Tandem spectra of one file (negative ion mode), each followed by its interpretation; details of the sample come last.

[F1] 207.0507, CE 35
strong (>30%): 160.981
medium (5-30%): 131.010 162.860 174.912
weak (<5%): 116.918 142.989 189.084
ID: Tentative composition C7H11O7-. Much of the strong signal is not assigned to this ion. Elutes at 16.8 min.

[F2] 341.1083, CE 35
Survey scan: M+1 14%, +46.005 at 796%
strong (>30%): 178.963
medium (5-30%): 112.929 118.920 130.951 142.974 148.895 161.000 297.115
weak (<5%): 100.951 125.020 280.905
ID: Tentative composition C12H21O11-. This scan alone may not settle the call. Much of the strong signal is not assigned to this ion. Elutes at 16.9 min.

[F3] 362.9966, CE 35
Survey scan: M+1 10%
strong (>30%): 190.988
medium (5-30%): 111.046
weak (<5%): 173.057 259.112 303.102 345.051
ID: Likely inorganic or metal-containing ion. This scan alone may not settle the call. Confidence 0.78. Elutes at 16.9 min.

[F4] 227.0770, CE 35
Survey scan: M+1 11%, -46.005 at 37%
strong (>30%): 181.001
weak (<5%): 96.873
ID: Tentative composition C7H15O8-. Another ion of the same compound would help confirm this. Much of the strong signal is not assigned to this ion. Elutes at 17.0 min.

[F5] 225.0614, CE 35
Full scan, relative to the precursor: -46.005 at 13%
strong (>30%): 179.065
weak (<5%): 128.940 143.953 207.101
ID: Composition C7H13O8-; not identified further. This scan alone may not settle the call. Much of the strong signal is not assigned to this ion. Elutes at 17.0 min.

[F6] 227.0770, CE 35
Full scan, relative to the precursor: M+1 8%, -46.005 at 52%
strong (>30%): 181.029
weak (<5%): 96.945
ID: Tentative composition C7H15O8-. Another ion of the same compound would help confirm this. Much of the strong signal is not assigned to this ion. Elutes at 17.0 min.

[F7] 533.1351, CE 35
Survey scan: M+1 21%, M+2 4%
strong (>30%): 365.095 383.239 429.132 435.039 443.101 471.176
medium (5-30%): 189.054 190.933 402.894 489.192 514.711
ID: Formula candidates: C23H25N4O9S- (score 0.14, explains 56%). Elutes at 17.1 min.

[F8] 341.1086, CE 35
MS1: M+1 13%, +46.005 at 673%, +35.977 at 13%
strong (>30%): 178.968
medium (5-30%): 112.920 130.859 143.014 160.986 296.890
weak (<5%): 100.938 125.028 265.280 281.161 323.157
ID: Tentative composition C12H21O11-. This scan alone may not settle the call. Much of the strong signal is not assigned to this ion. Elutes at 17.5 min.

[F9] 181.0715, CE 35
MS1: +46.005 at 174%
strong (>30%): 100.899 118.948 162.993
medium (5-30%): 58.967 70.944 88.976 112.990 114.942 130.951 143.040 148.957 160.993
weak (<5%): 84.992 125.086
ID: Tentative composition C6H13O6-. This scan alone may not settle the call. Much of the strong signal is not assigned to this ion. Elutes at 17.5 min.

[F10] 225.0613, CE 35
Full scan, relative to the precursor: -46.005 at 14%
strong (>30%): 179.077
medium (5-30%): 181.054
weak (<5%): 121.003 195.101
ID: Composition C7H13O8-; not identified further. This scan alone may not settle the call. Much of the strong signal is not assigned to this ion. Elutes at 17.6 min.

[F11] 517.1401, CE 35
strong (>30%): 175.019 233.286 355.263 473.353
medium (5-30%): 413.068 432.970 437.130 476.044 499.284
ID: Tentative composition C18H29O17-. This scan alone may not settle the call. Much of the strong signal is not assigned to this ion. The spectrum may be mixed. Elutes at 17.7 min.

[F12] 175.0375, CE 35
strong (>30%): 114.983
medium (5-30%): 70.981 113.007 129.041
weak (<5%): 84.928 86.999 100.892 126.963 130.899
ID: Likely inorganic or metal-containing ion. Confidence 0.65. The spectrum may be mixed. Elutes at 17.8 min.

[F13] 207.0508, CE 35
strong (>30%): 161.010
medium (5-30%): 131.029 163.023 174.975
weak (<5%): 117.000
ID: Tentative composition C7H11O7-. Confidence 0.77. Elutes at 18.1 min.
Peak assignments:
- 161.010 C5H5O6-

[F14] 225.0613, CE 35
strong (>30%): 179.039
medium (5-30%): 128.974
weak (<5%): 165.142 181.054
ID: Tentative composition C7H13O8-. Another ion of the same compound would help confirm this. Much of the strong signal is not assigned to this ion. The spectrum may be mixed. Elutes at 18.2 min.

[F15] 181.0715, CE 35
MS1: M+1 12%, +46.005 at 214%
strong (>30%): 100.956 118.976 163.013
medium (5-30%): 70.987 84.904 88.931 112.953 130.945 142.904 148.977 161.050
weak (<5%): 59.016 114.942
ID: Tentative composition C6H13O6-. This scan alone may not settle the call. Much of the strong signal is not assigned to this ion. Elutes at 18.2 min.

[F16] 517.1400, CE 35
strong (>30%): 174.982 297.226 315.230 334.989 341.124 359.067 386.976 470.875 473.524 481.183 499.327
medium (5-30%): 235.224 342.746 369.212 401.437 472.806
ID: Tentative composition C18H29O17-. This scan alone may not settle the call. Much of the strong signal is not assigned to this ion. The spectrum may be mixed. Elutes at 18.4 min.

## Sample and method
Listed for the study as a whole: Petroselinum crispum, blank sample
MS platform: LTQ-FT (Thermo Fisher Scientific)
This injection: tissue: root; cultivar: Paramount; organism: Petroselinum crispum
Project: LC-MS analysis of parsley
Accession: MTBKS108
